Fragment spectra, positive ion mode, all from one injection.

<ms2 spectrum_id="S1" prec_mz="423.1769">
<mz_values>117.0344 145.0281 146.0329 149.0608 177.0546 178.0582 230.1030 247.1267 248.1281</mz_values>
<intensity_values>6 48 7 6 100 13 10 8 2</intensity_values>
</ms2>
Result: Ion C20H27N2O8+, likely [M+H]+ of C20H26N2O8; structure open. Observed at 3.1 min.
Peak assignments: 230.1030 C10H16NO5+; 177.0546 C10H9O3+; 149.0608 C9H9O2+; 145.0281 C9H5O2+; 117.0344 C8H5O+
Structure candidates for C20H26N2O8 [M+H]+, most likely first: 14% COc1cc(C=CC(=O)NC(CCC(=O)NC(C(=O)O)C(C)C)C(=O)O)ccc1O (in silico); 86% other

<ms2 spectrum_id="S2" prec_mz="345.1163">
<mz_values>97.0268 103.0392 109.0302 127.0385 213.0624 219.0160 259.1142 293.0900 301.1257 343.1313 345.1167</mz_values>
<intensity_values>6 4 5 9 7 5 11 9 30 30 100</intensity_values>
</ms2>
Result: Tentative composition C13H22NaO9+. This scan alone may not settle the call. Observed at 3.2 min.

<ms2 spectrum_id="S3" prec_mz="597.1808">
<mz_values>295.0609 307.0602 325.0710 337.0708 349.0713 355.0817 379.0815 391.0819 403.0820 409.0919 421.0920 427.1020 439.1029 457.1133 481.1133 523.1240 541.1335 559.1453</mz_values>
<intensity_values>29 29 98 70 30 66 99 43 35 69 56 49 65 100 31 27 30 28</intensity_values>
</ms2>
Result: Ion C27H33O15+, likely [M+H]+ of C27H32O15; structure open. Some main peaks are unassigned, so the spectrum may be mixed. Observed at 3.3 min.

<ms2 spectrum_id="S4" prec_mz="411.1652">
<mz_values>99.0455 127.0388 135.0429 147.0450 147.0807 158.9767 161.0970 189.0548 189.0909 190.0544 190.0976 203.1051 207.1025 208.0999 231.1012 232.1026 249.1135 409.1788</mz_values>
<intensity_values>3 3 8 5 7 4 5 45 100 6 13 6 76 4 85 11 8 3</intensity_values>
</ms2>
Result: Ion C20H27O9+, likely [M+H]+ of C20H26O9; structure open. Observed at 3.4 min.
Peak assignments: 249.1135 C14H17O4+; 231.1012 C14H15O3+; 207.1025 C12H15O3+; 189.0909 C12H13O2+; 189.0548 C11H9O3+; 161.0970 C11H13O+; 147.0807 C10H11O+; 147.0450 C9H7O2+
Structure candidates for C20H26O9 [M+H]+, most likely first: 17% CC(COC1OC(CO)C(O)C(O)C1O)C1Cc2c(ccc3c2OC(=O)CC3)O1; 9% CC(C)(OC1OC(CO)C(O)C(O)C1O)C1Cc2c(ccc3c2OC(=O)CC3)O1 (in silico); 74% other

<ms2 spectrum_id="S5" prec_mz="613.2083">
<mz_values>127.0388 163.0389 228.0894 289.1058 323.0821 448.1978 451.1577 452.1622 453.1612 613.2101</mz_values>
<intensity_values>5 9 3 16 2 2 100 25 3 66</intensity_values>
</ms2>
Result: Formula candidates: C21H38N2NaO17+ (92% of fragment height). Observed at 3.4 min.

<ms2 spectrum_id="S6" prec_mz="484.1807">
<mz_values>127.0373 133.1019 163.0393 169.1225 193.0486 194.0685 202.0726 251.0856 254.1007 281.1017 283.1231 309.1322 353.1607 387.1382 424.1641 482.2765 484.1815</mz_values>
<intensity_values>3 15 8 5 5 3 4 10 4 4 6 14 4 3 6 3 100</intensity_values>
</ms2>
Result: Precursor loses C8H13NO5 to 281.1017. By mass alone: 169.1225 C10H17O2+, 133.1019 C10H13+. Observed at 3.4 min.

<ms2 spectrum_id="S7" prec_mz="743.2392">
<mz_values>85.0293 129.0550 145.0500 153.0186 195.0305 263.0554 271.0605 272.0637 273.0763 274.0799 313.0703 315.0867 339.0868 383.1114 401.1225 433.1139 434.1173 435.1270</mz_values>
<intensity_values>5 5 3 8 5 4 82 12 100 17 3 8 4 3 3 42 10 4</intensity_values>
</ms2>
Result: Ion C33H43O19+, likely [M+H]+ of C33H42O19; structure open. Class: Flavonoids. Observed at 3.5 min.
Peak assignments: 433.1139 C21H21O10+; 339.0868 C19H15O6+; 315.0867 C17H15O6+; 273.0763 C15H13O5+; 271.0605 C15H11O5+; 263.0554 C13H11O6+; 153.0186 C7H5O4+; 129.0550 C6H9O3+; 85.0293 C4H5O2+
Structure candidates for C33H42O19 [M+H]+, most likely first: 8% CC1OC(OCC2OC(Oc3cc(O)c4c(c3)OC(c3ccc(OC5OC(CO)C(O)C(O)C5O)cc3)CC4=O)C(O)C(O)C2O)C(O)C(O)C1O; 8% CC1OC(OC2C(Oc3cc(O)c4c(c3)OC(c3ccc(O)cc3)CC4=O)OC(COC3OC(CO)C(O)C(O)C3O)C(O)C2O)C(O)C(O)C1O (in silico); 6% CC1OC(OC2C(Oc3cc(O)c4c(c3)OC(c3ccc(O)cc3)CC4=O)OC(CO)C(O)C2O)C(O)C(O)C1OC1OC(CO)C(O)C(O)C1O; 4% CC1OC(OC2C(Oc3cc(O)c4c(c3)OC(c3ccc(OC5OC(CO)C(O)C(O)C5O)cc3)CC4=O)OC(CO)C(O)C2O)C(O)C(O)C1O; 74% other

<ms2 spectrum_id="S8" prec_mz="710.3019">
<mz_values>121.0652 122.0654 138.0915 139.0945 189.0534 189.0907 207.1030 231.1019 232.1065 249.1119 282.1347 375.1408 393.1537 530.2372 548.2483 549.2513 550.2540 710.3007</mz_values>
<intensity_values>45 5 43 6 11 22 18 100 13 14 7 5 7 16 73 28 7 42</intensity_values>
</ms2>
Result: Precursor loses C6H10O5 to 548.2483, C6H12O6 to 530.2372. By mass alone: 138.0915 C8H12NO+, 121.0652 C8H9O+. Observed at 3.5 min.

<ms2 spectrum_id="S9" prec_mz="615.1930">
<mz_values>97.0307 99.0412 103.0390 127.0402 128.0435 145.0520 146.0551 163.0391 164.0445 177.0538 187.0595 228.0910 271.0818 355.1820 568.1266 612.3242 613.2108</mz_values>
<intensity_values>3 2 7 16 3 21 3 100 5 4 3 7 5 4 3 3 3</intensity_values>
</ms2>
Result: Tentative composition C27H35O16+. Observed at 3.6 min.
Peak assignments: 271.0818 C12H15O7+; 163.0391 C9H7O3+; 127.0402 C6H7O3+; 103.0390 C4H7O3+

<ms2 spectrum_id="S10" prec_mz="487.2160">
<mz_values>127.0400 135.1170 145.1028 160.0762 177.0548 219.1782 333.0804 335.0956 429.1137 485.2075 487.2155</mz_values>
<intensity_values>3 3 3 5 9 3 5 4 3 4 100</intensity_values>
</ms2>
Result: Tentative composition C21H36NaO11+. Observed at 3.6 min.
Peak assignments: 487.2155 precursor; 335.0956 C11H20NaO10+; 333.0804 C11H18NaO10+; 177.0548 C10H9O3+; 135.1170 C10H15+; 127.0400 C6H7O3+
Structure candidates for C21H36O11 [M+Na]+, most likely first: 16% C=CC(C)(CCC=C(C)CO)OC1OC(COC2OCC(O)C(O)C2O)C(O)C(O)C1O; 84% other

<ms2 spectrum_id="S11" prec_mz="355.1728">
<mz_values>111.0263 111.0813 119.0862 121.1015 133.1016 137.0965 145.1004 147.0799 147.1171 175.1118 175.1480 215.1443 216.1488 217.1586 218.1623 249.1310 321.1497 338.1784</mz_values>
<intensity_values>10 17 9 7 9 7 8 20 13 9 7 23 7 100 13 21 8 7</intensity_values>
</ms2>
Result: Ion C16H28NaO7+, likely [M+Na]+ of C16H28O7; structure open. This scan alone may not settle the call. Observed at 3.6 min.
Peak assignments: 217.1586 C15H21O+; 215.1443 C15H19O+; 175.1480 C13H19+; 175.1118 C12H15O+; 147.1171 C11H15+; 147.0799 C10H11O+; 137.0965 C9H13O+; 133.1016 C10H13+; 121.1015 C9H13+; 119.0862 C9H11+; 111.0813 C7H11O+

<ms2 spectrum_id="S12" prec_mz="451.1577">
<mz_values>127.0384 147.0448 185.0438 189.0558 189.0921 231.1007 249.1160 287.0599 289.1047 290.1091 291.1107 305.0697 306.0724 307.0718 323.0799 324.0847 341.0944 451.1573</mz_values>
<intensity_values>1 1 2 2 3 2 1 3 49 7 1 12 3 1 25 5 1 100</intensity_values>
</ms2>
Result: Ion C20H28NaO10+, likely [M+Na]+ of C20H28O10; structure open. Observed at 3.6 min.

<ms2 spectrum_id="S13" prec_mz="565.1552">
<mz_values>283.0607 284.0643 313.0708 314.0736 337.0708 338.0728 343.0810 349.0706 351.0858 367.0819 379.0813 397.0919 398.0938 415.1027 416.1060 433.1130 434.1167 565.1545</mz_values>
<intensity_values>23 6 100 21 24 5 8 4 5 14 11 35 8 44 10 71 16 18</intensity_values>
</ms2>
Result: Tentatively O=c1cc(-c2ccc(O)cc2)oc2c(C3OC(CO)C(O)C(O)C3OC3OC(CO)C(O)C3O)c(O)cc(O)c12 or a related isomer (C26H28O14, [M+H]+). Class: Flavonoids. Observed at 3.7 min.
Peak assignments: 565.1545 precursor; 433.1130 C21H21O10+; 415.1027 C21H19O9+; 397.0919 C21H17O8+; 367.0819 C20H15O7+; 351.0858 C20H15O6+; 343.0810 C18H15O7+; 337.0708 C19H13O6+; 313.0708 C17H13O6+; 283.0607 C16H11O5+
Structure candidates for C26H28O14 [M+H]+, most likely first: 10% Isovitexin 2''-O-arabinoside, O=c1cc(-c2ccc(O)cc2)oc2cc(O)c(C3OC(CO)C(O)C(O)C3OC3OCC(O)C(O)C3O)c(O)c12; 6% O=c1cc(-c2ccc(O)cc2)oc2c(C3OC(CO)C(O)C(O)C3OC3OCC(O)C(O)C3O)c(O)cc(O)c12; 4% O=c1cc(-c2ccc(O)cc2)oc2c(C3OC(CO)C(O)C(O)C3OC3OC(CO)C(O)C3O)c(O)cc(O)c12; 80% other

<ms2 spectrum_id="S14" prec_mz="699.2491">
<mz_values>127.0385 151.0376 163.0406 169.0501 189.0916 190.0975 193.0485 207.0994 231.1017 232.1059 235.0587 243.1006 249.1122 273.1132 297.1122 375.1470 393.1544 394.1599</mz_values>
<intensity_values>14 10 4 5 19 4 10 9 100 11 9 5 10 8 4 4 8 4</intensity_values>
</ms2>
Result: Tentative composition C32H43O17+. Observed at 3.7 min.
Peak assignments: 393.1544 C20H25O8+; 297.1122 C18H17O4+; 273.1132 C16H17O4+; 249.1122 C14H17O4+; 231.1017 C14H15O3+; 189.0916 C12H13O2+; 169.0501 C8H9O4+; 127.0385 C6H7O3+

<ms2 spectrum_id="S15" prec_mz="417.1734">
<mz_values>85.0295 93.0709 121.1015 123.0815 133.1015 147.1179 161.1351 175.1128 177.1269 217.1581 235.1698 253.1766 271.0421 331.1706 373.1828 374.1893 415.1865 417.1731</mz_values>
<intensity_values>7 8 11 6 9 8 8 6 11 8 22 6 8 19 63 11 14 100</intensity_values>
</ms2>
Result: Ion C17H30NaO10+, likely [M+Na]+ of C17H30O10; structure open. Class: Fatty Acyls. This scan alone may not settle the call. Observed at 3.8 min.
Peak assignments: 417.1731 precursor; 373.1828 C16H30NaO8+ loss of CO2; 271.0421 C9H12NaO8+; 235.1698 C15H23O2+; 177.1269 C12H17O+; 175.1128 C12H15O+; 147.1179 C11H15+; 133.1015 C10H13+; 123.0815 C8H11O+; 121.1015 C9H13+; 93.0709 C7H9+; 85.0295 C4H5O2+

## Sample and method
Source given for the study: food metagenome
Mass spectrometer: maXis
Preparation in this study: Standard ethanol extraction of food; C18 reversed-phase UHPLC, Bruker maXis Impact QTOF, positive polarity LC-MS/MS.
Extract: ethanol
Material: Grapefruit_peel
Method: C18 UHPLC, positive mode, maXis Impact
Dataset: GFOP - Food - plate26 fruit/veg mixed
Keywords: GFOP, food, fruit, mixed foods
